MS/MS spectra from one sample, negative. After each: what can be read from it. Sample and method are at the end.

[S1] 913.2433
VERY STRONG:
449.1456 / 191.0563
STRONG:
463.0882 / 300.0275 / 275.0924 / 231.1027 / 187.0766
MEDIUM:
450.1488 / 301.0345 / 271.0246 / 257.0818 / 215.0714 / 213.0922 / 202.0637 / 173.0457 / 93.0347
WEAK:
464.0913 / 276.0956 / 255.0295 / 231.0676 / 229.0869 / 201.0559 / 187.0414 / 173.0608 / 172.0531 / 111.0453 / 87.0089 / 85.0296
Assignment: Small ions: 93.0347 C6H5O-, 87.0089 C3H3O3-, 85.0296 C4H5O2-. No formula scored well. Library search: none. Energy setting: 27.5.

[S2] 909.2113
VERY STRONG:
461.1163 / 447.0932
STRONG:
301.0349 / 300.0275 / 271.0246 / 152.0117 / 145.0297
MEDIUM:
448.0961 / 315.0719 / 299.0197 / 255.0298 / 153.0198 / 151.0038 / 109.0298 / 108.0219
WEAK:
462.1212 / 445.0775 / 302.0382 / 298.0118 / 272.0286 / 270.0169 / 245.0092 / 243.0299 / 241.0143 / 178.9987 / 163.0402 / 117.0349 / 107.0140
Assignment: Best ion formula, uncertain: C43H41O22-. Energy setting: 27.5.
Annotated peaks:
  m/z 108.0219 C6H4O2-•
  m/z 109.0298 C6H5O2-
  m/z 117.0349 C8H5O-
  m/z 145.0297 C9H5O2-
  m/z 152.0117 C7H4O4-•
  m/z 153.0198 C7H5O4-
  m/z 243.0299 C13H7O5-
  m/z 300.0275 C15H8O7-•
  m/z 301.0349 C15H9O7-
  m/z 315.0719 C13H15O9-
  m/z 445.0775 C21H17O11-
  m/z 447.0932 C21H19O11-
  m/z 461.1163 C15H25O16-

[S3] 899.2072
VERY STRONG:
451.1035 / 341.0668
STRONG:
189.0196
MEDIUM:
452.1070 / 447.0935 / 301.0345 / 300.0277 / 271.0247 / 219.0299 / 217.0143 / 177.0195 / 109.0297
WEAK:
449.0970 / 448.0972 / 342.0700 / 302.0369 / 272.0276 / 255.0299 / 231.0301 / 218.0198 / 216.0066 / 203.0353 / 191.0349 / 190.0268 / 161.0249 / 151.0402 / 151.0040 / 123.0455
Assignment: Small ions: 123.0455 C7H7O2-, 109.0297 C6H5O2-. No formula scored well. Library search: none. Energy setting: 27.5.

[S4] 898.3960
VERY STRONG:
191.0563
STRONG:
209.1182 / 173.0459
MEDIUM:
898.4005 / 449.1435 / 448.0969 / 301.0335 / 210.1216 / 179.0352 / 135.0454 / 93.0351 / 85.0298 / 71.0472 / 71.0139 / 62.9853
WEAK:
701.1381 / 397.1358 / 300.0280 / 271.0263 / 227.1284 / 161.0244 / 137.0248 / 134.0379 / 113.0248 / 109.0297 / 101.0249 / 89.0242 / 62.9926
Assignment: Small ions: 173.0459 C7H9O5-, 113.0248 C5H5O3-, 109.0297 C6H5O2-, 101.0249 C4H5O3-, 93.0351 C6H5O-, 89.0242 C3H5O3-, 85.0298 C4H5O2-, 71.0139 C3H3O2-. Commonly read as 93.0351 (phenolate), though other structures fit. No formula scored well. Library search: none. Energy setting: 27.5.

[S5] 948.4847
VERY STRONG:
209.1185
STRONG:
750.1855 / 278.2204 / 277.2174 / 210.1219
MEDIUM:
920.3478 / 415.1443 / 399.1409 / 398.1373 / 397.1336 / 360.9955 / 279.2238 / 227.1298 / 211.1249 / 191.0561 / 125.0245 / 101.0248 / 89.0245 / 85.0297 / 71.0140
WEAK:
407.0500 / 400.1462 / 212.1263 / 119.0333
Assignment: Small ions: 125.0245 C6H5O3-, 101.0248 C4H5O3-, 89.0245 C3H5O3-, 85.0297 C4H5O2-, 71.0140 C3H3O2-. Commonly read as 89.0245 (lactate), though other structures fit. No formula scored well. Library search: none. Energy setting: 27.5.

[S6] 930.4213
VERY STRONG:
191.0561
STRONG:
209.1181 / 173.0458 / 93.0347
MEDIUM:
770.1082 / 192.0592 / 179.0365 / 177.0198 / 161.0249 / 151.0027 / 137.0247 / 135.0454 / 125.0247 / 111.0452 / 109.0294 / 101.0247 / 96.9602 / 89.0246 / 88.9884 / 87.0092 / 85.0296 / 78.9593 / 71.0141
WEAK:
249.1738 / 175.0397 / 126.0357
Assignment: Small ions: 173.0458 C7H9O5-, 125.0247 C6H5O3-, 111.0452 C6H7O2-, 109.0294 C6H5O2-, 101.0247 C4H5O3-, 93.0347 C6H5O-, 89.0246 C3H5O3-, 87.0092 C3H3O3-, 85.0296 C4H5O2-, 71.0141 C3H3O2-. Commonly read as 93.0347 (phenolate), 89.0246 (lactate), though other structures fit. No formula scored well. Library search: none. Energy setting: 27.5.

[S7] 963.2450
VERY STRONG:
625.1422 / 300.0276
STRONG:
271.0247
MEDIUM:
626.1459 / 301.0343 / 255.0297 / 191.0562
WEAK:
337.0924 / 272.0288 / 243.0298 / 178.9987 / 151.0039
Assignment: [M-H]- of C43H48O25; a weak lead is COc1cc(C=CC(=O)OCC2OC(OC3C(OC4C(Oc5c(-c6ccc(O)c(O)c6)oc6cc(O)cc(O)c6c5=O)OC(CO)C(O)C4O)OC(CO)C(O)C3O)C(O)C(O)C2O)ccc1O or something close to it. Class: Flavonoids. Energy setting: 27.5.
Annotated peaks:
  m/z 191.0562 C7H11O6-
  m/z 243.0298 C13H7O5-
  m/z 300.0276 C15H8O7-•
  m/z 625.1422 C27H29O17-

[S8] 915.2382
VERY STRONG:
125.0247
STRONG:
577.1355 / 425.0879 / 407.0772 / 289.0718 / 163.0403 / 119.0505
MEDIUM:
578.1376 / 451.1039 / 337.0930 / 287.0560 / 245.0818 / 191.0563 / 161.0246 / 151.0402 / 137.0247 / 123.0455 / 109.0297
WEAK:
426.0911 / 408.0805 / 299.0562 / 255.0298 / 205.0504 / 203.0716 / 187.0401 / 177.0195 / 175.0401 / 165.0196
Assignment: Likely formula C46H44O20 ([M-H]-, ion C46H43O20-). Energy setting: 27.5.
Annotated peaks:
  m/z 109.0297 C6H5O2-
  m/z 119.0505 C8H7O-
  m/z 123.0455 C7H7O2-
  m/z 125.0247 C6H5O3-
  m/z 137.0247 C7H5O3-
  m/z 151.0402 C8H7O3-
  m/z 161.0246 C9H5O3-
  m/z 163.0403 C9H7O3-
  m/z 165.0196 C8H5O4-
  m/z 175.0401 C10H7O3-
  m/z 177.0195 C9H5O4-
  m/z 187.0401 C11H7O3-
  m/z 191.0563 C7H11O6-
  m/z 203.0716 C12H11O3-
  m/z 205.0504 C11H9O4-
  m/z 245.0818 C14H13O4-
  m/z 287.0560 C15H11O6-
  m/z 289.0718 C15H13O6-
  m/z 299.0562 C16H11O6-
  m/z 337.0930 C16H17O8-
  m/z 407.0772 C22H15O8-
  m/z 425.0879 C22H17O9-
  m/z 451.1039 C24H19O9-
  m/z 577.1355 C30H25O12-

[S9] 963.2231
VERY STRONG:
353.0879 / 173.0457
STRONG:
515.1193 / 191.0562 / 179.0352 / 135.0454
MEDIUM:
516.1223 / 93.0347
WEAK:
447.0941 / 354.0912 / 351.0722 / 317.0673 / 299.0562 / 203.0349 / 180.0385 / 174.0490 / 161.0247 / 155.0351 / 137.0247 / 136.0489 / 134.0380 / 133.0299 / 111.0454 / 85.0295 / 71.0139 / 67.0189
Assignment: Small ions: 155.0351 C7H7O4-, 93.0347 C6H5O-. Commonly read as 93.0347 (phenolate), though other structures fit. No formula scored well. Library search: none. Energy setting: 27.5.

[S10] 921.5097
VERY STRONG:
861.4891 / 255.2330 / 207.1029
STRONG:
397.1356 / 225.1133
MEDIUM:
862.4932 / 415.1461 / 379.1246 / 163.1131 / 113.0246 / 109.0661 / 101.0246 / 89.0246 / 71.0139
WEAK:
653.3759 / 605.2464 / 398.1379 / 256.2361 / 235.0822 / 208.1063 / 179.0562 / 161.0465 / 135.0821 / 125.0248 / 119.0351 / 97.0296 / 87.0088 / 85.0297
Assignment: Best ion formula, uncertain: C45H77O19-. Energy setting: 27.5.
Annotated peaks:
  m/z 71.0139 C3H3O2-
  m/z 85.0297 C4H5O2-
  m/z 87.0088 C3H3O3-
  m/z 89.0246 C3H5O3-
  m/z 97.0296 C5H5O2-
  m/z 101.0246 C4H5O3-
  m/z 109.0661 C7H9O-
  m/z 113.0246 C5H5O3-
  m/z 119.0351 C4H7O4-
  m/z 125.0248 C6H5O3-
  m/z 135.0821 C9H11O-
  m/z 161.0465 C6H9O5-
  m/z 163.1131 C11H15O-
  m/z 179.0562 C6H11O6-
  m/z 207.1029 C12H15O3-
  m/z 225.1133 C12H17O4-
  m/z 235.0822 C9H15O7-
  m/z 255.2330 C16H31O2-
  m/z 379.1246 C15H23O11-
  m/z 397.1356 C15H25O12-
  m/z 415.1461 C15H27O13-
  m/z 605.2464 C27H41O15-
  m/z 653.3759 C31H57O14-
  m/z 861.4891 C43H73O17- (C2H4O2 lost)

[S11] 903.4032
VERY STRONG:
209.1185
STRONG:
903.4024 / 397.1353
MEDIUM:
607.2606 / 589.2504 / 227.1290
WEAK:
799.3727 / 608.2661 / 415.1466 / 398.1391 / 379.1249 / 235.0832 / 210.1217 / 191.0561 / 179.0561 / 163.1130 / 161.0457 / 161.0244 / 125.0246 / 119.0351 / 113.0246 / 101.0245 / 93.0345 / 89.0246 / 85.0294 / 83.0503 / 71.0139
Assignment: Small ions: 101.0245 C4H5O3-, 89.0246 C3H5O3-, 71.0139 C3H3O2-. No formula scored well. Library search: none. Energy setting: 27.5.

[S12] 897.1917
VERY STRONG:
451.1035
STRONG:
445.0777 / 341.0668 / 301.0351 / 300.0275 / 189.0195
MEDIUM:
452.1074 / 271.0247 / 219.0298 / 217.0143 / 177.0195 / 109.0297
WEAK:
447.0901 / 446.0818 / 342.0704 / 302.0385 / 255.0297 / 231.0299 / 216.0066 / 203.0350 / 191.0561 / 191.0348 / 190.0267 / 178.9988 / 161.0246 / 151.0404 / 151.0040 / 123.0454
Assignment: Small ions: 123.0454 C7H7O2-, 109.0297 C6H5O2-. No formula scored well. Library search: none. Energy setting: 27.5.

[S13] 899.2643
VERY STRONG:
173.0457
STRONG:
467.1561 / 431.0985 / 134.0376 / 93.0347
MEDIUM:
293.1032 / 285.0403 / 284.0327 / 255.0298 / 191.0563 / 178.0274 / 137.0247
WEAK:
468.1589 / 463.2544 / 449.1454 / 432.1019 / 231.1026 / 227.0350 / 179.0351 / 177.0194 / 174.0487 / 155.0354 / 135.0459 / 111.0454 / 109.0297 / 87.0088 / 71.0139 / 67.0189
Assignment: Best ion formula, uncertain: C43H47O21-. Class: Flavonoids. Energy setting: 27.5.
Annotated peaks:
  m/z 67.0189 C4H3O-
  m/z 93.0347 C6H5O-
  m/z 111.0454 C6H7O2-
  m/z 134.0376 C8H6O2-•
  m/z 135.0459 C8H7O2-
  m/z 137.0247 C7H5O3-
  m/z 155.0354 C7H7O4-
  m/z 173.0457 C7H9O5-
  m/z 178.0274 C9H6O4-•
  m/z 179.0351 C9H7O4-
  m/z 191.0563 C7H11O6-
  m/z 227.0350 C13H7O4-
  m/z 231.1026 C14H15O3-
  m/z 284.0327 C15H8O6-•
  m/z 285.0403 C15H9O6-
  m/z 293.1032 C15H17O6-
  m/z 431.0985 C21H19O10-
  m/z 449.1454 C22H25O10-
  m/z 467.1561 C22H27O11-

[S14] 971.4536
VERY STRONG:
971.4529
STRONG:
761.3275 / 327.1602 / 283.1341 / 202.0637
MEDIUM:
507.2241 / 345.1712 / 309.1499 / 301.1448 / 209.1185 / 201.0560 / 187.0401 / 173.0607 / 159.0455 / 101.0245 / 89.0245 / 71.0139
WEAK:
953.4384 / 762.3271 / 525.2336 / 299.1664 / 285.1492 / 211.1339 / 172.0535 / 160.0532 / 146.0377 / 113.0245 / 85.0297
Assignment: Small ions: 113.0245 C5H5O3-, 101.0245 C4H5O3-, 89.0245 C3H5O3-, 85.0297 C4H5O2-, 71.0139 C3H3O2-. Commonly read as 113.0245 (hexuronic acid or hexose fragment), 89.0245 (lactate), though other structures fit. No formula scored well. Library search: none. Energy setting: 27.5.

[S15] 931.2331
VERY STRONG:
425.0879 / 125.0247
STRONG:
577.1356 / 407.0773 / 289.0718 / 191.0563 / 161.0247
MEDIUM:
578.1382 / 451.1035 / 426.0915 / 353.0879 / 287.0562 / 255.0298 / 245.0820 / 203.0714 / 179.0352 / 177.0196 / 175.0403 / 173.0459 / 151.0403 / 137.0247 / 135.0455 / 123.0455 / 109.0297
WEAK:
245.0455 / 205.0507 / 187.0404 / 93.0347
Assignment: Likely formula C45H42O19 ([M+HCOO]-, ion C46H43O21-). Energy setting: 27.5.
Annotated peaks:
  m/z 93.0347 C6H5O-
  m/z 109.0297 C6H5O2-
  m/z 123.0455 C7H7O2-
  m/z 125.0247 C6H5O3-
  m/z 135.0455 C8H7O2-
  m/z 137.0247 C7H5O3-
  m/z 151.0403 C8H7O3-
  m/z 161.0247 C9H5O3-
  m/z 173.0459 C7H9O5-
  m/z 175.0403 C10H7O3-
  m/z 177.0196 C9H5O4-
  m/z 179.0352 C9H7O4-
  m/z 187.0404 C11H7O3-
  m/z 191.0563 C7H11O6-
  m/z 203.0714 C12H11O3-
  m/z 205.0507 C11H9O4-
  m/z 245.0455 C13H9O5-
  m/z 245.0820 C14H13O4-
  m/z 287.0562 C15H11O6-
  m/z 289.0718 C15H13O6-
  m/z 353.0879 C16H17O9-
  m/z 407.0773 C22H15O8-
  m/z 425.0879 C22H17O9-
  m/z 451.1035 C24H19O9-
  m/z 577.1356 C30H25O12-

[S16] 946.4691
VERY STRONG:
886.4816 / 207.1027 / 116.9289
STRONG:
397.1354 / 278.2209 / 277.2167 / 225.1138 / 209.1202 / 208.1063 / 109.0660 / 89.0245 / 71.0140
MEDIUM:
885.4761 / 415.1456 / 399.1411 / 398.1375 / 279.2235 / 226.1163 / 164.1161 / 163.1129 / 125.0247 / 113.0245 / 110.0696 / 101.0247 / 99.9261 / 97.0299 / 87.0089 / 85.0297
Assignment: Small ions: 163.1129 C11H15O-, 125.0247 C6H5O3-, 113.0245 C5H5O3-, 109.0660 C7H9O-, 101.0247 C4H5O3-, 97.0299 C5H5O2-, 89.0245 C3H5O3-, 87.0089 C3H3O3-, 85.0297 C4H5O2-, 71.0140 C3H3O2-. Commonly read as 113.0245 (hexuronic acid or hexose fragment), 89.0245 (lactate), though other structures fit. No formula scored well. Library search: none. Energy setting: 27.5.

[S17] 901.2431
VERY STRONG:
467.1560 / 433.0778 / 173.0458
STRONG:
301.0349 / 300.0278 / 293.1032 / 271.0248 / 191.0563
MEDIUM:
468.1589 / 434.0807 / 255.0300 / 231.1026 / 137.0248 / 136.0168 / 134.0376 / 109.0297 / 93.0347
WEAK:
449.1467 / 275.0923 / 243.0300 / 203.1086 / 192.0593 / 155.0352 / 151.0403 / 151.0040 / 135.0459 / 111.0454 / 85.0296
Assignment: Small ions: 155.0352 C7H7O4-, 111.0454 C6H7O2-, 109.0297 C6H5O2-, 93.0347 C6H5O-, 85.0296 C4H5O2-. Commonly read as 93.0347 (phenolate), though other structures fit. No formula scored well. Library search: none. Energy setting: 27.5.

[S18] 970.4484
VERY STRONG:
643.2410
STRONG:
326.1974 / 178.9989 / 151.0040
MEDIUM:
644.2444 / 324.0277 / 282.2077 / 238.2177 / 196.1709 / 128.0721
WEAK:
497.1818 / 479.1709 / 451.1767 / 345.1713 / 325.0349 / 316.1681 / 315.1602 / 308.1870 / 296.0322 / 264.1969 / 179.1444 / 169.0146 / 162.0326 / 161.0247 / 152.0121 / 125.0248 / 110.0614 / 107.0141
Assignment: Small ions: 128.0721 C6H10NO2-, 110.0614 C6H8NO-. No formula scored well. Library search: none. Energy setting: 27.5.

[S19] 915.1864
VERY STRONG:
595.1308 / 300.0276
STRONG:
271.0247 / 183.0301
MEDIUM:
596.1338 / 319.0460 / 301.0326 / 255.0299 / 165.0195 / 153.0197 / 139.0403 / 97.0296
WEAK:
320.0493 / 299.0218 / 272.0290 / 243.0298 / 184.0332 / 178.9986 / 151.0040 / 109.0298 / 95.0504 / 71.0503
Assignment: Best ion formula, uncertain: C38H43O24S-. Energy setting: 27.5.
Annotated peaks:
  m/z 95.0504 C6H7O-
  m/z 97.0296 C5H5O2-
  m/z 109.0298 C6H5O2-
  m/z 139.0403 C7H7O3-
  m/z 153.0197 C7H5O4-
  m/z 165.0195 C8H5O4-
  m/z 183.0301 C8H7O5-
  m/z 243.0298 C13H7O5-
  m/z 300.0276 C15H8O7-•
  m/z 319.0460 C15H11O8-

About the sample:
Organism listed for the study: Houttuynia cordata
Mass spectrometer: Q Exactive
Project: Reference metabolome of Houttuynia cordata, several tissues, redundant spectra removed
